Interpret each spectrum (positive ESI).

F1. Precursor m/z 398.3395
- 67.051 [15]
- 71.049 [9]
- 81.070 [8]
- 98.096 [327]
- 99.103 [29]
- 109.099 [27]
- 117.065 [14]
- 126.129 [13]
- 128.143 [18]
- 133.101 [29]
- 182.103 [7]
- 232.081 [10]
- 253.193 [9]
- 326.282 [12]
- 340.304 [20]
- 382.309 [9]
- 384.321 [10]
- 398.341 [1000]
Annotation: [M+H]+ of C27H43NO; a weak lead is Solanidine, CC1CCC2C(C)C3C(CC4C5CC=C6CC(O)CCC6(C)C5CCC43C)N2C1 or something close to it. Likely class: Steroids and steroid derivatives. (p = 0.64). Eluted at 2.9 min.
Peaks: 98.096: C6H12N+; 126.129: C8H16N+; 128.143: C8H18N+; 133.101: C10H13+; 398.341: precursor
Chance of each structure for C27H43NO [M+H]+: Solanidine, CC1CCC2C(C)C3C(CC4C5CC=C6CC(O)CCC6(C)C5CCC43C)N2C1, p=47%; CC1CCC2C(C)C3(C)C4CCC5C(CC=C6CC(O)CCC65C)C4CC3N2C1, p=7%; CC1CCC2C(C)C3CCC4C5CC=C6CC(O)CCC6(C)C5CCC34CN2C1, p=6%; Veralinine, CC1CCC(C(C)C2(C)CCC3C2=CCC2C3CC=C3CC(O)CCC32C)NC1, p=5%; CC1CCC2C(C)C3CCC4C(CC5C4CC=C4CC(O)CCC45C)C3CN2C1, p=4%; not listed, p=31%

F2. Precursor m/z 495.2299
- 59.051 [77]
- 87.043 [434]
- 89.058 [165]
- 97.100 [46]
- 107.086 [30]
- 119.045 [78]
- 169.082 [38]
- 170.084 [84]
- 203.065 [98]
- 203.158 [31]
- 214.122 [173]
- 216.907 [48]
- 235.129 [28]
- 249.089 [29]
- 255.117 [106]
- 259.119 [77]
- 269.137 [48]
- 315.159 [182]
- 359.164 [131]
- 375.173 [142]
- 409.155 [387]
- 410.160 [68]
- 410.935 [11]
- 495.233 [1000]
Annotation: By mass alone: 107.086 C8H11+, 97.100 C7H13+, 89.058 C4H9O2+, 87.043 C4H7O2+. Commonly read as 89.058 (polyethylene glycol unit), though other structures fit. Eluted at 3.5 min.

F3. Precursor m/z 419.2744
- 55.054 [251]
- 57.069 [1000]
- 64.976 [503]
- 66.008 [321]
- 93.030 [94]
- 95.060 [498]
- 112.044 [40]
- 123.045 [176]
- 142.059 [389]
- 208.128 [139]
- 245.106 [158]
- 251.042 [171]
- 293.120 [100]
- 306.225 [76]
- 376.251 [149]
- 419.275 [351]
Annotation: By mass alone: 57.069 C4H9+, 55.054 C4H7+. Eluted at 4.1 min.

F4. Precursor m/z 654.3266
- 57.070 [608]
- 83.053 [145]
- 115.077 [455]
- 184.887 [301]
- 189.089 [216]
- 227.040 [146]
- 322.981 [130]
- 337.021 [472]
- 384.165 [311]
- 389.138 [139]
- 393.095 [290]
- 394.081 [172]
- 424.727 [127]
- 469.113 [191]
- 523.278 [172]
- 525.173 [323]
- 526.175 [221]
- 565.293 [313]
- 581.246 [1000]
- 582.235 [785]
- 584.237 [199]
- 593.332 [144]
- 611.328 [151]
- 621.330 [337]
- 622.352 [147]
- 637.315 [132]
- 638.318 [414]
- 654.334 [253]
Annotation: By mass alone: 115.077 C6H11O2+, 57.070 C4H9+. Eluted at 4.7 min.

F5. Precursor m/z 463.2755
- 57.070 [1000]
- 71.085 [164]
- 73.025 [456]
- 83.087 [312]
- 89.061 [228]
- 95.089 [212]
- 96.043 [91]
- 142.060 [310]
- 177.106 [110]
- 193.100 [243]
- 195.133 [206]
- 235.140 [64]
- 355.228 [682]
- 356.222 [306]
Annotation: By mass alone: 89.061 C4H9O2+, 83.087 C6H11+, 71.085 C5H11+, 57.070 C4H9+. Commonly read as 89.061 (polyethylene glycol unit), though other structures fit. Eluted at 4.7 min.

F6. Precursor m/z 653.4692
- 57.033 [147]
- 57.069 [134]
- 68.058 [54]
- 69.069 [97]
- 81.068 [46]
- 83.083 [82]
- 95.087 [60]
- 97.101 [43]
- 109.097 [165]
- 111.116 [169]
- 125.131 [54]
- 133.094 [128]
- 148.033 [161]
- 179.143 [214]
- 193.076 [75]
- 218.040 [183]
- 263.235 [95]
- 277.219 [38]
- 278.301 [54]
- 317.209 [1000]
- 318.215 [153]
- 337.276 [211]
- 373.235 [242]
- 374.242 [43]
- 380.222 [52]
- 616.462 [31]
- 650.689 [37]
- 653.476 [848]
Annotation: By mass alone: 125.131 C9H17+, 111.116 C8H15+, 95.087 C7H11+, 69.069 C5H9+, 57.069 C4H9+, 57.033 C3H5O+. Eluted at 5.4 min.

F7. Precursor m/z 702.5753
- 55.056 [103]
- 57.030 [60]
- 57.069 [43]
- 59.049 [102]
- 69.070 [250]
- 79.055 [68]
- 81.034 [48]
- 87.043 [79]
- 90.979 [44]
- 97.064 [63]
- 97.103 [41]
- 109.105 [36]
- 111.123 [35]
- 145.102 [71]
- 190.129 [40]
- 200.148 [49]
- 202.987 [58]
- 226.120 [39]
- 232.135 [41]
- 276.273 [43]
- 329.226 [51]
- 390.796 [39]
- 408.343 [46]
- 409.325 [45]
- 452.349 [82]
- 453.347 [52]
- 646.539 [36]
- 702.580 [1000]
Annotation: By mass alone: 87.043 C4H7O2+, 79.055 C6H7+, 69.070 C5H9+, 59.049 C3H7O+, 57.069 C4H9+. Eluted at 6.7 min.

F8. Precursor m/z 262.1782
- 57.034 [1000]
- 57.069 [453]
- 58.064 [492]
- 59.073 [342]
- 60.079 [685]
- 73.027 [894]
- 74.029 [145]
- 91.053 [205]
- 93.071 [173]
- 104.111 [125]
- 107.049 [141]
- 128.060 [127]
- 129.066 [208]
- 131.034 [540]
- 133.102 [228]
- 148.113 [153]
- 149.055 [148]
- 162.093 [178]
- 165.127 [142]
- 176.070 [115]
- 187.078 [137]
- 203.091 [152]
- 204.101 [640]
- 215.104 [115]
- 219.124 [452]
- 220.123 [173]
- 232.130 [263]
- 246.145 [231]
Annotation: Ion formula probably C16H24NO2+. (p = 0.66). Eluted at 7.9 min.
Peaks: 57.034: C3H5O+; 57.069: C4H9+; 58.064: C3H8N+; 60.079: C3H10N+; 73.027: C3H5O2+; 91.053: C7H7+; 93.071: C7H9+; 107.049: C7H7O+; 133.102: C10H13+; 148.113: C10H14N+; 165.127: C11H17O+ loss of C5H7NO; 176.070: C10H10NO2+ loss of C6H14; 204.101: C12H14NO2+ loss of C4H10; 232.130: C14H18NO2+ loss of C2H6; 246.145: C15H20NO2+ loss of CH4

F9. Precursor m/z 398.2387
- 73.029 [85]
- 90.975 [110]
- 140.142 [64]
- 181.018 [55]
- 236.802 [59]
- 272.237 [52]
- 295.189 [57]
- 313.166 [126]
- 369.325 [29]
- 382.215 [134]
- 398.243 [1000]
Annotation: By mass alone: 140.142 C9H18N+, 73.029 C3H5O2+. Eluted at 7.9 min.

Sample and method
Listed for the study as a whole: Scopulariopsis sp, Beauveria sp.
Instrument: 6545 Quadrupole Time-of-Flight
Strain: CMB-F338
Material: fungal culture extract
Extract: ethyl acetate
Study: FISH LIBRARY Lipodepsipeptides
Repository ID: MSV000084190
